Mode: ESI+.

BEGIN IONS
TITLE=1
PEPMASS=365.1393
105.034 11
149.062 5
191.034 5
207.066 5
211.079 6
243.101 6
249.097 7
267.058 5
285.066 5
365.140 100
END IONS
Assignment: Ion C20H22NaO5+, likely [M+Na]+ of C20H22O5; structure open. Likely class: Benzene and substituted derivatives. A better scan would help confirm this. Confidence 0.82. Elutes at 2.9 min.
Peaks: m/z 105.034 C7H5O+; m/z 149.062 C9H9O2+; m/z 191.034 C10H7O4+; m/z 207.066 C11H11O4+; m/z 365.140 C20H22NaO5+ precursor
Chance of each structure for C20H22O5 [M+Na]+: 0.23 Di(propylene glycol) dibenzoate, CC(COCC(C)OC(=O)c1ccccc1)OC(=O)c1ccccc1; 0.16 2-(2-benzoyloxypropoxy)propyl benzoate, CC(COC(=O)c1ccccc1)OCC(C)OC(=O)c1ccccc1; 0.12 3-(3-benzoyloxypropoxy)propyl benzoate, O=C(OCCCOCCCOC(=O)c1ccccc1)c1ccccc1; 0.05 2-(1-benzoyloxypropan-2-yloxy)propyl benzoate, CC(COC(=O)c1ccccc1)OC(C)COC(=O)c1ccccc1; 0.44 something else

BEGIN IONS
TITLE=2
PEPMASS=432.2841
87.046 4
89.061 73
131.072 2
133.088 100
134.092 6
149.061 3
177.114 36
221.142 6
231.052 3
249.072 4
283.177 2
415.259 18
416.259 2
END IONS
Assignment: Likely Nonaethylene glycol, OCCOCCOCCOCCOCCOCCOCCOCCOCCO (C18H38O10, [M+NH4]+). Likely class: Organooxygen compounds. Confidence 0.87. Elutes at 3.0 min.
Peaks: m/z 89.061 C4H9O2+; m/z 133.088 C6H13O3+; m/z 177.114 C8H17O4+; m/z 415.259 C18H39O10+
Chance of each structure for C18H38O10 [M+NH4]+: 0.87 Nonaethylene glycol, OCCOCCOCCOCCOCCOCCOCCOCCOCCO; 0.13 something else

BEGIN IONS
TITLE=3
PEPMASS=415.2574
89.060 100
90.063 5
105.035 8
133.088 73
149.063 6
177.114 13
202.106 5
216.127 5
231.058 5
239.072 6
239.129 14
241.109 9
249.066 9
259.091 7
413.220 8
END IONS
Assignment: Likely Nonaethylene glycol, OCCOCCOCCOCCOCCOCCOCCOCCOCCO (C18H38O10, [M+H]+). Likely class: Organooxygen compounds. Confidence 0.77. Elutes at 3.0 min.
Peaks: m/z 89.060 C4H9O2+; m/z 105.035 C7H5O+; m/z 133.088 C6H13O3+; m/z 177.114 C8H17O4+
Chance of each structure for C18H38O10 [M+H]+: 0.77 Nonaethylene glycol, OCCOCCOCCOCCOCCOCCOCCOCCOCCO; 0.23 something else

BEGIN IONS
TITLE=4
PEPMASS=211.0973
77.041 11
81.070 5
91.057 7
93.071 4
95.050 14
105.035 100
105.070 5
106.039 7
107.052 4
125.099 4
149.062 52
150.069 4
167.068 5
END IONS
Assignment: Likely 2-(2-Hydroxyethoxy)ethyl benzoate, O=C(OCCOCCO)c1ccccc1 (C11H14O4, [M+H]+). Likely class: Benzene and substituted derivatives. Confidence 0.73. Elutes at 3.0 min.
Peaks: m/z 81.070 C6H9+; m/z 93.071 C7H9+; m/z 95.050 C6H7O+; m/z 105.035 C7H5O+ benzoyl; m/z 105.070 C8H9+; m/z 149.062 C9H9O2+
Chance of each structure for C11H14O4 [M+H]+: 0.73 2-(2-Hydroxyethoxy)ethyl benzoate, O=C(OCCOCCO)c1ccccc1; 0.27 something else

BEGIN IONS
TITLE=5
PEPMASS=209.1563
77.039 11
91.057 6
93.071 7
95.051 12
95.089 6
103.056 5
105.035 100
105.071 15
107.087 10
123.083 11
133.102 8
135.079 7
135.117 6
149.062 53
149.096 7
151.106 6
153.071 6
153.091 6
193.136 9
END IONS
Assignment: Tentative composition C13H21O2+. A better scan would help confirm this. Confidence 0.90. Elutes at 3.1 min.
Peaks: m/z 77.039 C6H5+; m/z 93.071 C7H9+; m/z 103.056 C8H7+; m/z 105.035 C7H5O+; m/z 105.071 C8H9+; m/z 107.087 C8H11+; m/z 133.102 C10H13+; m/z 135.079 C9H11O+; m/z 135.117 C10H15+; m/z 149.096 C10H13O+; m/z 153.091 C9H13O2+

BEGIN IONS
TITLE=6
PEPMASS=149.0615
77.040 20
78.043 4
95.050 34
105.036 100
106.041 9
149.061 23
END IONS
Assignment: Tentative composition C9H9O2+. A better scan would help confirm this. Some main peaks are unassigned, so the spectrum may be mixed. Elutes at 3.2 min.

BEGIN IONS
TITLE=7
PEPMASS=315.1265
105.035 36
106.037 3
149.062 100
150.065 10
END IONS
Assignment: Likely Diethylene glycol dibenzoate, O=C(OCCOCCOC(=O)c1ccccc1)c1ccccc1 or a close isomer (C18H18O5, [M+H]+). Confidence 0.89. Elutes at 3.3 min.
Peaks: m/z 105.035 C7H5O+; m/z 149.062 C9H9O2+
Chance of each structure for C18H18O5 [M+H]+: 0.48 Diethylene glycol dibenzoate, O=C(OCCOCCOC(=O)c1ccccc1)c1ccccc1; 0.52 something else

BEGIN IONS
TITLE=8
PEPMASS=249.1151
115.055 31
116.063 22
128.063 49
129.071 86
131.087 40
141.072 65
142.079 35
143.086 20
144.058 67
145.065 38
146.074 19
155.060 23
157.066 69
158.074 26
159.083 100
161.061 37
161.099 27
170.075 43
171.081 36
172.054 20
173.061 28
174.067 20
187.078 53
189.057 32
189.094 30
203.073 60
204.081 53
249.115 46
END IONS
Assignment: The ion is C14H17O4+. A better scan would help confirm this. Confidence 0.97. Elutes at 3.3 min.
Peaks: m/z 115.055 C9H7+; m/z 129.071 C10H9+; m/z 131.087 C10H11+; m/z 143.086 C11H11+; m/z 145.065 C10H9O+; m/z 157.066 C11H9O+; m/z 161.061 C10H9O2+; m/z 171.081 C12H11O+; m/z 173.061 C11H9O2+; m/z 187.078 C12H11O2+; m/z 189.057 C11H9O3+; m/z 249.115 C14H17O4+ precursor

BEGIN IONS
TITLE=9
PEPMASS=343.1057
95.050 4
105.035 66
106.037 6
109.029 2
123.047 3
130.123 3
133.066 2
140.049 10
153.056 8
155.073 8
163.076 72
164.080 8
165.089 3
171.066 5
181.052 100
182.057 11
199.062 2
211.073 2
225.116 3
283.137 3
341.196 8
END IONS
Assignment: [M+H-H2O]+ of C15H20O10; a weak lead is COc1cc(C(=O)OCC2OC(O)C(O)C(O)C2O)cc(OC)c1O or something close to it. Confidence 0.51. Elutes at 3.3 min.
Peaks: m/z 95.050 C6H7O+; m/z 105.035 C7H5O+; m/z 153.056 C8H9O3+; m/z 163.076 C10H11O2+; m/z 171.066 C8H11O4+; m/z 181.052 C9H9O4+
Chance of each structure for C15H20O10 [M+H-H2O]+: 0.30 COc1cc(C(=O)OCC2OC(O)C(O)C(O)C2O)cc(OC)c1O; 0.08 Benzoic acid + 1O, 2MeO, O-Hex, COc1cc(C(=O)OC2OC(CO)C(O)C(O)C2O)cc(OC)c1O; 0.05 COc1cc(C(=O)OC2C(O)OC(CO)C(O)C2O)cc(OC)c1O; 0.04 COc1cc(C(=O)OC2C(O)C(O)OC(CO)C2O)cc(OC)c1O (in silico); 0.53 something else

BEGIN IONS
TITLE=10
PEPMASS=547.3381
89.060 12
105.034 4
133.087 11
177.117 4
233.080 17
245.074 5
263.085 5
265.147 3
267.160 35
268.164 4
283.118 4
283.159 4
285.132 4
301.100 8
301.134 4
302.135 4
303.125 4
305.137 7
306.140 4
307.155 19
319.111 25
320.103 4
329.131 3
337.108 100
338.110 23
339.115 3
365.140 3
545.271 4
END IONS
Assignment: Tentative composition C24H51O13+. A better scan would help confirm this. Some main peaks are unassigned, so the spectrum may be mixed. Elutes at 3.3 min.

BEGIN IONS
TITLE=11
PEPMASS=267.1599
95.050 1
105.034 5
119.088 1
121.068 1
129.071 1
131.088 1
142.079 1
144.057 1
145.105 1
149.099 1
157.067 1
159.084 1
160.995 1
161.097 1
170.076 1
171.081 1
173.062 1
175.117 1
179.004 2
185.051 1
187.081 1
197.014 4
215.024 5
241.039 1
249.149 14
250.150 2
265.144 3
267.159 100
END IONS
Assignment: Ion C13H24NaO4+, likely [M+Na]+ of C13H24O4; structure open. A better scan would help confirm this. Confidence 0.81. Elutes at 3.3 min.
Peaks: m/z 95.050 C6H7O+; m/z 105.034 C7H5O+; m/z 129.071 C10H9+; m/z 131.088 C10H11+; m/z 161.097 C11H13O+; m/z 249.149 C13H22NaO3+; m/z 267.159 C13H24NaO4+ precursor
Chance of each structure for C13H24O4 [M+Na]+: 0.33 Brassylic acid, O=C(O)CCCCCCCCCCCC(=O)O; 0.03 7-Megastigmene-3,5,6,9-tetraol, CC(O)C=CC1(O)C(C)(C)CC(O)CC1(C)O; 0.64 something else

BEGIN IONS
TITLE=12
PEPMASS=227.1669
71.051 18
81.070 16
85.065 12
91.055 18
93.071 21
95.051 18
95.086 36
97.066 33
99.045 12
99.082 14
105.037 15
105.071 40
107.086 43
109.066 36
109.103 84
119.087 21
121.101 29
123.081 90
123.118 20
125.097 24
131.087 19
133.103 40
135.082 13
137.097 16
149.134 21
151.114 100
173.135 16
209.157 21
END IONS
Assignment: Ion C13H23O3+, likely [M+H]+ of C13H22O3; structure open. Confidence 0.79. Elutes at 3.4 min.
Peaks: m/z 71.051 C4H7O+; m/z 81.070 C6H9+; m/z 85.065 C5H9O+; m/z 91.055 C7H7+; m/z 93.071 C7H9+; m/z 95.051 C6H7O+; m/z 95.086 C7H11+; m/z 97.066 C6H9O+; m/z 99.045 C5H7O2+; m/z 99.082 C6H11O+; m/z 105.071 C8H9+; m/z 107.086 C8H11+; m/z 109.066 C7H9O+; m/z 109.103 C8H13+; m/z 119.087 C9H11+; m/z 121.101 C9H13+; m/z 123.081 C8H11O+; m/z 123.118 C9H15+; m/z 125.097 C8H13O+; m/z 131.087 C10H11+; m/z 133.103 C10H13+; m/z 137.097 C9H13O+; m/z 149.134 C11H17+; m/z 151.114 C10H15O+; m/z 173.135 C13H17+

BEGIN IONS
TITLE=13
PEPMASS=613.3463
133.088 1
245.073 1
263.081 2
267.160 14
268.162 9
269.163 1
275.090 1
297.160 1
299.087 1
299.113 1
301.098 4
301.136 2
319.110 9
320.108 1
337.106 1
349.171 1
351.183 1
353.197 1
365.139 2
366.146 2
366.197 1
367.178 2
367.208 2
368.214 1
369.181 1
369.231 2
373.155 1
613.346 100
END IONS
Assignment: Likely HO-PEG13-OH, OCCOCCOCCOCCOCCOCCOCCOCCOCCOCCOCCOCCOCCO (C26H54O14, [M+Na]+). Another ion of the same compound would help confirm this. Confidence 0.76. Elutes at 3.4 min.
Peaks: m/z 133.088 C6H13O3+; m/z 365.139 C13H26NaO10+; m/z 613.346 C26H54NaO14+ precursor

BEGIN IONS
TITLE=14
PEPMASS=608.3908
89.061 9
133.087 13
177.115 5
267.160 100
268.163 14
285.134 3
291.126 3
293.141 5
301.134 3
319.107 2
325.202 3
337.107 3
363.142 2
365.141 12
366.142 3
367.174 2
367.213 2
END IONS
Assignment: Likely HO-PEG13-OH, OCCOCCOCCOCCOCCOCCOCCOCCOCCOCCOCCOCCOCCO (C26H54O14, [M+NH4]+). A better scan would help confirm this. Confidence 0.85. Elutes at 3.4 min.
Peaks: m/z 89.061 C4H9O2+; m/z 133.087 C6H13O3+; m/z 267.160 C15H23O4+; m/z 293.141 C16H21O5+
Chance of each structure for C26H54O14 [M+NH4]+: 0.85 HO-PEG13-OH, OCCOCCOCCOCCOCCOCCOCCOCCOCCOCCOCCOCCOCCO; 0.15 something else

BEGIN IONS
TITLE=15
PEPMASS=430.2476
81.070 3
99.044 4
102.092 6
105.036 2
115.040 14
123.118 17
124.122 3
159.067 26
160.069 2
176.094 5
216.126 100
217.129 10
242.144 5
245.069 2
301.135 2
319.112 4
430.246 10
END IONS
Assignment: Likely COC(=O)CCC(=O)OCCN1C(C)(C)CC(OC(=O)CCC(=O)OC)CC1(C)C (C21H35NO8, [M+H]+). Likely class: Carboxylic acids and derivatives. Confidence 0.78. Elutes at 3.4 min.
Peaks: m/z 99.044 C5H7O2+; m/z 102.092 C5H12NO+; m/z 115.040 C5H7O3+; m/z 123.118 C9H15+; m/z 159.067 C7H11O4+; m/z 216.126 C10H18NO4+; m/z 430.246 C21H36NO8+ precursor
Chance of each structure for C21H35NO8 [M+H]+: 0.78 COC(=O)CCC(=O)OCCN1C(C)(C)CC(OC(=O)CCC(=O)OC)CC1(C)C; 0.22 something else

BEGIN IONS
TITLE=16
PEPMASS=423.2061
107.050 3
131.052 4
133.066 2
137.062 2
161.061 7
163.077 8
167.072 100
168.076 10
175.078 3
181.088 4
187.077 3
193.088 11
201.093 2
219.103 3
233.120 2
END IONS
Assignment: Tentatively 5,5'-Dimethoxysecoisolariciresinol, COc1cc(CC(CO)C(CO)Cc2cc(OC)c(O)c(OC)c2)cc(OC)c1O (C22H30O8, [M+H]+). Likely class: Dibenzylbutane lignans. Confidence 0.55. Elutes at 3.5 min.
Peaks: m/z 161.061 C10H9O2+; m/z 163.077 C10H11O2+; m/z 167.072 C9H11O3+; m/z 193.088 C11H13O3+
Chance of each structure for C22H30O8 [M+H]+: 0.55 5,5'-Dimethoxysecoisolariciresinol, COc1cc(CC(CO)C(CO)Cc2cc(OC)c(O)c(OC)c2)cc(OC)c1O; 0.04 COc1cc(CC(O)C(O)CC(O)CCc2cc(OC)c(O)c(OC)c2)ccc1O; 0.41 something else

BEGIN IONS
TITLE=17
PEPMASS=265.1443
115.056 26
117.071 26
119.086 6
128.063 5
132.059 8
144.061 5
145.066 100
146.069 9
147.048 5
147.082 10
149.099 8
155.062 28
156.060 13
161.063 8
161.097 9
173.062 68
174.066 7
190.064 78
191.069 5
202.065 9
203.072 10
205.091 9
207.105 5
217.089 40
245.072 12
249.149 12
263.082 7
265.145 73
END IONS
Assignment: Tentative composition C15H21O4+. A better scan would help confirm this. Confidence 0.75. Elutes at 3.5 min.
Peaks: m/z 115.056 C9H7+; m/z 117.071 C9H9+; m/z 119.086 C9H11+; m/z 145.066 C10H9O+; m/z 147.082 C10H11O+; m/z 161.097 C11H13O+; m/z 203.072 C12H11O3+; m/z 217.089 C13H13O3+; m/z 265.145 C15H21O4+ precursor

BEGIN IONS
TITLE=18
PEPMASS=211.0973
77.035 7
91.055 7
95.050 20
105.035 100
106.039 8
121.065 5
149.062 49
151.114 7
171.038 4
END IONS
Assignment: Likely 2-(2-Hydroxyethoxy)ethyl benzoate, O=C(OCCOCCO)c1ccccc1 (C11H14O4, [M+H]+). Likely class: Benzene and substituted derivatives. Confidence 0.73. Elutes at 3.5 min.
Peaks: m/z 91.055 C7H7+; m/z 95.050 C6H7O+; m/z 105.035 C7H5O+ benzoyl; m/z 121.065 C8H9O+; m/z 149.062 C9H9O2+
Chance of each structure for C11H14O4 [M+H]+: 0.73 2-(2-Hydroxyethoxy)ethyl benzoate, O=C(OCCOCCO)c1ccccc1; 0.27 something else

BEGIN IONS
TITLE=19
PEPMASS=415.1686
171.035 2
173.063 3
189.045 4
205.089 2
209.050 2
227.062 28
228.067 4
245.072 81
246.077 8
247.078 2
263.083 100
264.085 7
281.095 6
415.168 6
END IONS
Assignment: Ranked ion formulas (unconfirmed): C22H27N2O4S+ (score 0.39, explains 100%). Elutes at 3.6 min.

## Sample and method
Source: Homo sapiens
MS platform: maXis
Preparation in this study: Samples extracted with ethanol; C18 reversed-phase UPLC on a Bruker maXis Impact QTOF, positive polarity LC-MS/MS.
Material: oral cavity swab
Clinical group: healthy late preterm infant
Method: C18 RP-UPLC maXis Impact positive mode
